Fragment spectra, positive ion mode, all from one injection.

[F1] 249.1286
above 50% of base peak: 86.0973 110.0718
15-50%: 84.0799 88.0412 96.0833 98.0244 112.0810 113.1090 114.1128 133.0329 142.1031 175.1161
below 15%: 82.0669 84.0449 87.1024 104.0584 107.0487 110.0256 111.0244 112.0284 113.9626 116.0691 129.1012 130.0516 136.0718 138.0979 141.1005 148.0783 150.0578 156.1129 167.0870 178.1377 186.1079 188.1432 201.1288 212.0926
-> Fragments with one fitting formula: 86.0973 C5H12N+, 84.0449 C4H6NO+. RT 1.3 min.

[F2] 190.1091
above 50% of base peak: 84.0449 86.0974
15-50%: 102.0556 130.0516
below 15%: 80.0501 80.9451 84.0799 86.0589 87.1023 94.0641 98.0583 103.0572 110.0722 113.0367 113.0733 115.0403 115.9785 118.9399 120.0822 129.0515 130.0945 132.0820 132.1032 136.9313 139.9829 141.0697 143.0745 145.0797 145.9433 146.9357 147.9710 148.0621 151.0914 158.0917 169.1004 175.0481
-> Fragments with one fitting formula: 102.0556 C4H8NO2+, 84.0799 C5H10N+, 84.0449 C4H6NO+. RT 1.3 min.

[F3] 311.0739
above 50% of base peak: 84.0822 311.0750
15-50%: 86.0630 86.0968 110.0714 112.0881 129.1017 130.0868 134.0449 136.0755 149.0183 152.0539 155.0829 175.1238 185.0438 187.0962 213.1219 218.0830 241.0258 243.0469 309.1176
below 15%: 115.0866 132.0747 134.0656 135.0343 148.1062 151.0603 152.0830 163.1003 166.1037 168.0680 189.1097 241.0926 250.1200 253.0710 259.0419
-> Fragments with one fitting formula: 130.0868 C6H12NO2+, 115.0866 C5H11N2O+, 86.0968 C5H12N+. RT 1.3 min.

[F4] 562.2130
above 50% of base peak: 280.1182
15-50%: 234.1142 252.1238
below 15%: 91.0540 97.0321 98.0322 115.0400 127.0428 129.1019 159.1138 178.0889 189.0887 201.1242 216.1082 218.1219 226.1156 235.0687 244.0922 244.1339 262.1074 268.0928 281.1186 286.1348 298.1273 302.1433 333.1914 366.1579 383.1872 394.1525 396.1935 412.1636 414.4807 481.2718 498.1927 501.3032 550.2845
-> Ion formula probably C24H36NO14+. A better scan would help confirm this. RT 1.4 min.
Peak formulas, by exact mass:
91.0540 = C7H7+
244.1339 = C15H18NO2+
252.1238 = C13H18NO4+
262.1074 = C14H16NO4+
268.0928 = C13H16O6+•
280.1182 = C14H18NO5+
298.1273 = C14H20NO6+
302.1433 = C10H24NO9+
333.1914 = C16H29O7+
383.1872 = C23H27O5+

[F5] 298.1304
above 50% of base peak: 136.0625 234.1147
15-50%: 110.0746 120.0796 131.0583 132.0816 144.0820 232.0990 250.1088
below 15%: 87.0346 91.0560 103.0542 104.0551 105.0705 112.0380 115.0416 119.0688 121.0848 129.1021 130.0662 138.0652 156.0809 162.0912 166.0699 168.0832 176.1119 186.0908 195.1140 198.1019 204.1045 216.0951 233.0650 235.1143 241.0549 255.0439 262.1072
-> Ion formula C14H20NO6+; adduct and structure open. A better scan would help confirm this. RT 1.3 min.

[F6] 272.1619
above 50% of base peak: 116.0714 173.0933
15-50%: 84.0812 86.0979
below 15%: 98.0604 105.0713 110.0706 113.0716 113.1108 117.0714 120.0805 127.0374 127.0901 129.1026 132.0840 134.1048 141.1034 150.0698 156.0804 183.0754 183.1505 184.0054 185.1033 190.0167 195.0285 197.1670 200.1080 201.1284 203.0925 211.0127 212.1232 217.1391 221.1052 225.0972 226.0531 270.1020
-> C12H22N3O4+; most likely C12H21N3O4 as [M+H]+. No structure assigned. A better scan would help confirm this. RT 1.4 min.
Ranked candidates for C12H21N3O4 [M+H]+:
Val-Gly-Pro, CC(C)C(N)C(=O)NCC(=O)N1CCCC1C(=O)O, p=33%
none of these, p=67%
Peak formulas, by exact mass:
84.0812 = C5H10N+
98.0604 = C5H8NO+
110.0706 = C5H8N3+
113.0716 = C5H9N2O+
116.0714 = C5H10NO2+
120.0805 = C8H10N+
129.1026 = C6H13N2O+
156.0804 = C11H10N+
183.0754 = C8H11N2O3+ loss of C4H11NO

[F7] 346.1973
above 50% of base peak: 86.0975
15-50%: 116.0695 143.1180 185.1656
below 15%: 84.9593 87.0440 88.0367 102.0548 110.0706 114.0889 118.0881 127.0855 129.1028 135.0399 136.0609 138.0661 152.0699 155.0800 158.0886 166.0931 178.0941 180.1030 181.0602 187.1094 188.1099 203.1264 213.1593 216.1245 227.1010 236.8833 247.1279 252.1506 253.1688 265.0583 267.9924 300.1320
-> C15H28N3O6+; most likely C15H27N3O6 as [M+H]+. No structure assigned. RT 1.4 min.

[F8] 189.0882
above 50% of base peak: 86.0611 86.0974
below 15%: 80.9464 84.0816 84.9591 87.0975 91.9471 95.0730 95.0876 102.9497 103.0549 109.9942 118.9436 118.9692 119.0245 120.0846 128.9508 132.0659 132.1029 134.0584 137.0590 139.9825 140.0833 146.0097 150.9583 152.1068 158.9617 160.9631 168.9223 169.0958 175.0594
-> Ion formula probably C7H13N2O4+. A better scan would help confirm this. RT 1.4 min.

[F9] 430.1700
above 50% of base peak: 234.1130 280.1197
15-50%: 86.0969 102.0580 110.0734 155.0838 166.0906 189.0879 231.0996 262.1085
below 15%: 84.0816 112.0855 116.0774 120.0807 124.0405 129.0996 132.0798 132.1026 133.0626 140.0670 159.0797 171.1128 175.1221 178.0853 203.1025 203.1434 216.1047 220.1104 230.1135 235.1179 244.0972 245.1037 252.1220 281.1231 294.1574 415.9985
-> Ion formula C19H28NO10+; adduct and structure open. A better scan would help confirm this. RT 1.4 min.

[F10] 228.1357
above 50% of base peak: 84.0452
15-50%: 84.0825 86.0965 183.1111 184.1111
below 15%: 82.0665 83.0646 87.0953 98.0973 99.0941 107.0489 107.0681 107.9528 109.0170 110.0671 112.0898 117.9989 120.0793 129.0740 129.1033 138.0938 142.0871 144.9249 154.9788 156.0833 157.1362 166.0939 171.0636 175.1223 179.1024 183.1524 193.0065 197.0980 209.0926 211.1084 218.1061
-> Ion formula probably C10H18N3O3+. A better scan would help confirm this. RT 1.3 min.

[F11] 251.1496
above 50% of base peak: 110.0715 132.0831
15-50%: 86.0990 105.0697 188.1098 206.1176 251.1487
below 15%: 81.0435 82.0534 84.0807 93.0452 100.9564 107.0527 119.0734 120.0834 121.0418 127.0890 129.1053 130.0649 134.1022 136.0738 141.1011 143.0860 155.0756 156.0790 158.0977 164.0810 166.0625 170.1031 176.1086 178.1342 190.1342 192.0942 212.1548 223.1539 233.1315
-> Ion formula probably C12H19N4O2+. RT 1.4 min.

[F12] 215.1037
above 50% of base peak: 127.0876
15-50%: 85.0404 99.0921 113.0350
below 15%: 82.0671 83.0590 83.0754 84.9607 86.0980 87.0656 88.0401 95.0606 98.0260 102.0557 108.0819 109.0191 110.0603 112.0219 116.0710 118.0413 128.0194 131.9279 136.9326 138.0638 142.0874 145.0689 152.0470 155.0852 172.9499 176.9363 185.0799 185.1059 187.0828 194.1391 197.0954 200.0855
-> Ion formula C9H15N2O4+; adduct and structure open. A better scan would help confirm this. RT 1.4 min.

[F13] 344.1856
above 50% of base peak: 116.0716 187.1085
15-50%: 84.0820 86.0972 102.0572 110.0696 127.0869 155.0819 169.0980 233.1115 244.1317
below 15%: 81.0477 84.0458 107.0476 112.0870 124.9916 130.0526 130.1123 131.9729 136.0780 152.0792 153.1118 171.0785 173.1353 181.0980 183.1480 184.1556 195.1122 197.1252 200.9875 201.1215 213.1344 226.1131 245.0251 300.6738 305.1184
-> Ion formula probably C20H26NO4+. A better scan would help confirm this. Much of the strong signal is not assigned to this ion. RT 1.4 min.

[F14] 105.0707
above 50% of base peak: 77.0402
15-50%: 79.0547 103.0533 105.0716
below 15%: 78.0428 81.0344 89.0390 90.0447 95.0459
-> Precursor loses C2H4 to 77.0402. Fragments with one fitting formula: 103.0533 C8H7+, 89.0390 C7H5+, 79.0547 C6H7+. RT 1.4 min.

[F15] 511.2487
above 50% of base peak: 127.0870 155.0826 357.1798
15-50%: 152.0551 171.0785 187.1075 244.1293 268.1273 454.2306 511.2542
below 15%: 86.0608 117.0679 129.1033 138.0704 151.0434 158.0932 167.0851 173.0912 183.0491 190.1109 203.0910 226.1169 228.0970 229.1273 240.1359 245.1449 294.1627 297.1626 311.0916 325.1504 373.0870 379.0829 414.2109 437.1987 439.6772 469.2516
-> C22H35N6O8+; most likely C22H34N6O8 as [M+H]+. No structure assigned. A better scan would help confirm this. RT 1.3 min.
Ranked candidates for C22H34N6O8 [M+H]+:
CC(NC(=O)C1CCCN1C(=O)CNC(=O)C1CC(O)CN1C(=O)C1CCCN1C(=O)CN)C(=O)O, p=25%
none of these, p=75%
Peak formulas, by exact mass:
86.0608 = C4H8NO+
127.0870 = C6H11N2O+
152.0551 = C4H10NO5+
158.0932 = C6H12N3O2+
167.0851 = C13H11+
171.0785 = C10H9N3+•
173.0912 = C7H13N2O3+
183.0491 = C5H11O7+
187.1075 = C8H15N2O3+
203.0910 = C9H15O5+
228.0970 = C9H14N3O4+
244.1293 = C10H18N3O4+
325.1504 = C14H21N4O5+
357.1798 = C20H25N2O4+
454.2306 = C20H32N5O7+ loss of C2H3NO
511.2542 = C22H35N6O8+ (precursor)

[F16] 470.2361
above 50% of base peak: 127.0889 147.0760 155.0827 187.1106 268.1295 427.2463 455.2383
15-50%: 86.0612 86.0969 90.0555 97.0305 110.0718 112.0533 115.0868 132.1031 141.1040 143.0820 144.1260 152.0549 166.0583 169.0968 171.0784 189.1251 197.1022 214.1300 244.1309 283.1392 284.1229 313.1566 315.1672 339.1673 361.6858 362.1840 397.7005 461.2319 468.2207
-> Fragments with one fitting formula: 147.0760 C5H11N2O3+, 115.0868 C5H11N2O+, 90.0555 C3H8NO2+, 86.0969 C5H12N+. RT 1.3 min.

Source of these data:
Source given for the study: multiple bacteria species
Mass spectrometer: maXis
Strain: Coprobacillus sp. 8_2_54BFAA
Material: bacterial culture
Method: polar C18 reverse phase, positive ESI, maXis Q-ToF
Extract: methanol
Medium: fecal culture medium with bile salts
Time: 72 h anaerobic incubation
Data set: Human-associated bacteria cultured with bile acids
